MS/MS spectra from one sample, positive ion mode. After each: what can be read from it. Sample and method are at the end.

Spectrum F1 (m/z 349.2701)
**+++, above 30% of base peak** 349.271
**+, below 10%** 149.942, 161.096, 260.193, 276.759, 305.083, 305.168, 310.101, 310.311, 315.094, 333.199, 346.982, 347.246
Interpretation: Ion formula probably C22H37O3+. This scan alone may not settle the call. RT = 7.9 min

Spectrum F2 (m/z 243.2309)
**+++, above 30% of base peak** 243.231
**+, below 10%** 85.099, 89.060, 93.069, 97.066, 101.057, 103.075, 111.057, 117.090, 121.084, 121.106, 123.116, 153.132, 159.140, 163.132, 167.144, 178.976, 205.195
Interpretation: Likely formula C15H30O2 ([M+H]+, ion C15H31O2+). RT = 7.3 min

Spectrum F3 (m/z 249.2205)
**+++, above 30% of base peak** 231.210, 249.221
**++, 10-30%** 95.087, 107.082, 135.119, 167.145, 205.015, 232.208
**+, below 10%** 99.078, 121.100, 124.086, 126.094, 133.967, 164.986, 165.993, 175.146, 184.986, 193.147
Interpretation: Likely formula C17H28O ([M+H]+, ion C17H29O+). Estimated probability 0.80. RT = 7.4 min.
Chance of each structure for C17H28O [M+H]+: sterol, OC1CCC2C(CCC3C4CCCC4CCC23)C1 0.19 | CC12CCCC(O)(C1)C1CC3(CCCC3)C1CC2 0.17 | other 0.64
Peak formulas, by exact mass: 249.221 C17H29O+ precursor | 231.210 C17H27+ loss of H2O

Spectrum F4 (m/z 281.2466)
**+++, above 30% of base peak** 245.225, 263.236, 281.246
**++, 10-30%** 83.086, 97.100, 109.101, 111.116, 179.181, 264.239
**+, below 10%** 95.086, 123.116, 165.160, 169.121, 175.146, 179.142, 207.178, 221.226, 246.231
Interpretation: Likely formula C18H32O2 ([M+H]+, ion C18H33O2+). Class: Fatty Acyls. Estimated probability 0.82. RT = 7.5 min.
Peak formulas, by exact mass: 281.246 C18H33O2+ precursor | 263.236 C18H31O+ loss of H2O | 245.225 C18H29+ loss of 2 H2O | 221.226 C16H29+ loss of C2H4O2 | 179.181 C13H23+ | 179.142 C12H19O+ | 169.121 C10H17O2+ | 123.116 C9H15+ | 111.116 C8H15+ | 109.101 C8H13+ | 97.100 C7H13+ | 95.086 C7H11+ | 83.086 C6H11+

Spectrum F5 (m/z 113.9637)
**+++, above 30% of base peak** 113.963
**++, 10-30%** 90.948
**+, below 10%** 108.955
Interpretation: Likely inorganic or metal-containing ion. Estimated probability 0.80. RT = 7.4 min

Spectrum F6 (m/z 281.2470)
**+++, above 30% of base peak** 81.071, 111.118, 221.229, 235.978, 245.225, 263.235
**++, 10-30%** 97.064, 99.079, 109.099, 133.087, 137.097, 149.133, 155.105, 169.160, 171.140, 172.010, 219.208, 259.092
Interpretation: Ion formula C18H33O2+; adduct and structure open. RT = 7.5 min

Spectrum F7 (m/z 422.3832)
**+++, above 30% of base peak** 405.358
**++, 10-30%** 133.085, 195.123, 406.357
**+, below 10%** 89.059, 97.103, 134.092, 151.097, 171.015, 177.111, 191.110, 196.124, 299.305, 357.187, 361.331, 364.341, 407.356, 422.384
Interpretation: Tentatively 2-[2-[2-(2-pentadecoxyethoxy)ethoxy]ethoxy]ethanol, CCCCCCCCCCCCCCCOCCOCCOCCOCCO or a related isomer (C23H48O5, [M+NH4]+). Class: Organooxygen compounds. Estimated probability 0.65. RT = 7.7 min.
Chance of each structure for C23H48O5 [M+NH4]+: 2-[2-[2-(2-pentadecoxyethoxy)ethoxy]ethoxy]ethanol, CCCCCCCCCCCCCCCOCCOCCOCCOCCO 0.65 | other 0.35
Peak formulas, by exact mass: 422.384 C23H52NO5+ precursor | 405.358 C23H49O5+ loss of NH3 | 361.331 C21H45O4+ loss of C2H7NO | 195.123 C8H19O5+

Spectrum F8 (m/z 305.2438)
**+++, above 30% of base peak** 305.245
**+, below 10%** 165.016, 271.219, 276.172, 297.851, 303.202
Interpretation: Ion formula C18H34NaO2+; adduct and structure open. Another ion of the same compound would help confirm this. RT = 7.8 min

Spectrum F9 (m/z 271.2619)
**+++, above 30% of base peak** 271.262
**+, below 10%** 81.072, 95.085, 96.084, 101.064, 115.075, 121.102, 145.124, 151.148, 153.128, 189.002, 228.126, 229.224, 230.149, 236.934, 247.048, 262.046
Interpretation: Ion formula C17H35O2+; adduct and structure open. This scan alone may not settle the call. RT = 7.9 min

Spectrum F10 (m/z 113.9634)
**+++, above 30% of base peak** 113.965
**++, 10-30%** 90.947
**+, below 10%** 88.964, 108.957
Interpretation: Likely inorganic or metal-containing ion. This scan alone may not settle the call. Estimated probability 0.72. RT = 7.3 min

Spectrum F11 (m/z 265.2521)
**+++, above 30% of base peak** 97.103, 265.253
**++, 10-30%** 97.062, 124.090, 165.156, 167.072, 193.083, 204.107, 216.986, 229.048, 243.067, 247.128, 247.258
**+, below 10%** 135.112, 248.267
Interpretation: Ion formula C18H33O+; adduct and structure open. This scan alone may not settle the call. Much of the strong signal is not assigned to this ion. RT = 7.8 min

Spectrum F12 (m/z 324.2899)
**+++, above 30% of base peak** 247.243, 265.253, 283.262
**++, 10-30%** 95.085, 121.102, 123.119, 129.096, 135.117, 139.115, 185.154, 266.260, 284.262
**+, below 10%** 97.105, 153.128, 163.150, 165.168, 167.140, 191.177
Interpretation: Ion formula probably C20H38NO2+. Estimated probability 0.64. RT = 7.8 min.
Peak formulas, by exact mass: 283.262 C18H35O2+ loss of C2H3N | 265.253 C18H33O+ loss of C2H5NO | 247.243 C18H31+ loss of C2H7NO2 | 185.154 C11H21O2+ | 153.128 C10H17O+ | 135.117 C10H15+ | 121.102 C9H13+ | 95.085 C7H11+

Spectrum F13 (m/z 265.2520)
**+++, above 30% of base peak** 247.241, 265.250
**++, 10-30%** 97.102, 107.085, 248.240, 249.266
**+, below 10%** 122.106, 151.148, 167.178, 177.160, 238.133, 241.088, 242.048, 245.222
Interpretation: Neutral losses: H2O to 247.241. Formula candidates: C18H33O+ (score 0.94, explains 49%). Under C18H33O+: main product ions: 247.241 C18H31+, 167.178 C12H23+, 151.148 C11H19+, 107.085 C8H11+, 97.102 C7H13+. RT = 7.8 min

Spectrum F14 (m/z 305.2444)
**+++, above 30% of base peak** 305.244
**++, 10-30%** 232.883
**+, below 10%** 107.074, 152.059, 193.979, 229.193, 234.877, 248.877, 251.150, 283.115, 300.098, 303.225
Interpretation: Ion formula probably C20H33O2+. This scan alone may not settle the call. RT = 7.8 min

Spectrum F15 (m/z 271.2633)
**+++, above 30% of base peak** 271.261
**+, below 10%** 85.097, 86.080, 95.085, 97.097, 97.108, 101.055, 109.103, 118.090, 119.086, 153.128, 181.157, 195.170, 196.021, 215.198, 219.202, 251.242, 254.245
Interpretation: Likely formula C17H34O2 ([M+H]+, ion C17H35O2+). RT = 7.8 min

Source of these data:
Source: Homo sapiens
Instrument: maXis
Preparation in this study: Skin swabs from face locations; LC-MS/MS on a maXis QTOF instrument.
Material: facial skin swab
Time: day 14, 84 hours after use
Treatment: Colgate facial cleanser
Project: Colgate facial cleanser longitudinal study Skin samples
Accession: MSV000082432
